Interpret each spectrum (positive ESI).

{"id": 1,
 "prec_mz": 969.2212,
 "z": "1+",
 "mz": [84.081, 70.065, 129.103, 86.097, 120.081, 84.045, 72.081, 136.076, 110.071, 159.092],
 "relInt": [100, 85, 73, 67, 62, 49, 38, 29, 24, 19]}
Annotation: Small ions: 159.092 C10H11N2+, 136.076 C8H10NO+, 129.103 C6H13N2O+, 120.081 C8H10N+, 110.071 C5H8N3+, 86.097 C5H12N+, 84.081 C5H10N+, 84.045 C4H6NO+, 72.081 C4H10N+, 70.065 C4H8N+. Eluted at 286 s.

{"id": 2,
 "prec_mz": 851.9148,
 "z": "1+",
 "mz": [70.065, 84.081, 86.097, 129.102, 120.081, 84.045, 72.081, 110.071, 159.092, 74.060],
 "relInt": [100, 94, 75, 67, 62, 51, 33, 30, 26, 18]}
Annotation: Small ions: 159.092 C10H11N2+, 129.102 C6H13N2O+, 120.081 C8H10N+, 110.071 C5H8N3+, 86.097 C5H12N+, 84.081 C5H10N+, 84.045 C4H6NO+, 74.060 C3H8NO+, 72.081 C4H10N+, 70.065 C4H8N+. Eluted at 293 s.

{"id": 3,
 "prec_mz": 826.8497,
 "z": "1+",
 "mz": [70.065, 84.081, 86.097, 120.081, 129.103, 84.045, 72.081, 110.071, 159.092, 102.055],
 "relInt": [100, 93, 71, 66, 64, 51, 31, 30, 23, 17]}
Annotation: Small ions: 159.092 C10H11N2+, 129.103 C6H13N2O+, 120.081 C8H10N+, 110.071 C5H8N3+, 102.055 C4H8NO2+, 86.097 C5H12N+, 84.081 C5H10N+, 84.045 C4H6NO+, 72.081 C4H10N+, 70.065 C4H8N+. Eluted at 273 s.

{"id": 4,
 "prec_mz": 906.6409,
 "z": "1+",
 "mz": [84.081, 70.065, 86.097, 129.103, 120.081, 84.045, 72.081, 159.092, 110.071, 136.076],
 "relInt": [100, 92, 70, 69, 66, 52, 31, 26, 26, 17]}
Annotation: Small ions: 159.092 C10H11N2+, 136.076 C8H10NO+, 129.103 C6H13N2O+, 120.081 C8H10N+, 110.071 C5H8N3+, 86.097 C5H12N+, 84.081 C5H10N+, 84.045 C4H6NO+, 72.081 C4H10N+, 70.065 C4H8N+. Eluted at 289 s.

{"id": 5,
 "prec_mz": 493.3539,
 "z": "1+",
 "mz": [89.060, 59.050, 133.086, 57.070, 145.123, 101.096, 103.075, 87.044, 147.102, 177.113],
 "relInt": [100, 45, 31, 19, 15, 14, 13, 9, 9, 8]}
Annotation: Small ions: 147.102 C7H15O3+, 145.123 C8H17O2+, 133.086 C6H13O3+, 103.075 C5H11O2+, 101.096 C6H13O+, 89.060 C4H9O2+, 87.044 C4H7O2+, 59.050 C3H7O+, 57.070 C4H9+. Tentative formulas, best first: C29H49O6+ (score 0.42, explains 93%). Eluted at 276 s.

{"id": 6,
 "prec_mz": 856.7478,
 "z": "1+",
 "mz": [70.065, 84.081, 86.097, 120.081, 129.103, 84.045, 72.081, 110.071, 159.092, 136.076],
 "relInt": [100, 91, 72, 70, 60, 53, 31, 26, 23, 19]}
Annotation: Small ions: 159.092 C10H11N2+, 136.076 C8H10NO+, 129.103 C6H13N2O+, 120.081 C8H10N+, 110.071 C5H8N3+, 86.097 C5H12N+, 84.081 C5H10N+, 84.045 C4H6NO+, 72.081 C4H10N+, 70.065 C4H8N+. Eluted at 276 s.

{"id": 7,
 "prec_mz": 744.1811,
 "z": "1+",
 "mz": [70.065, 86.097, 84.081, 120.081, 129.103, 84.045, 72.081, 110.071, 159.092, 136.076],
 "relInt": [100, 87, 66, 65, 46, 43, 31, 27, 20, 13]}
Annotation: Small ions: 159.092 C10H11N2+, 136.076 C8H10NO+, 129.103 C6H13N2O+, 120.081 C8H10N+, 110.071 C5H8N3+, 86.097 C5H12N+, 84.081 C5H10N+, 84.045 C4H6NO+, 72.081 C4H10N+, 70.065 C4H8N+. Tentative formulas, best first: C38H31N3NaO12+ (score 0.09, explains 100%). Eluted at 286 s.

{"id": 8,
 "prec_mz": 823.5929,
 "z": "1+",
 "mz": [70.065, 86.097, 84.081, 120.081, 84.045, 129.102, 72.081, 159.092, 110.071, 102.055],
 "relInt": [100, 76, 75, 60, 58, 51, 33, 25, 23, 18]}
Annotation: Small ions: 159.092 C10H11N2+, 129.102 C6H13N2O+, 120.081 C8H10N+, 110.071 C5H8N3+, 102.055 C4H8NO2+, 86.097 C5H12N+, 84.081 C5H10N+, 84.045 C4H6NO+, 72.081 C4H10N+, 70.065 C4H8N+. Eluted at 268 s.

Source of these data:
Species: Homo sapiens
Acquired on: Q Exactive
Study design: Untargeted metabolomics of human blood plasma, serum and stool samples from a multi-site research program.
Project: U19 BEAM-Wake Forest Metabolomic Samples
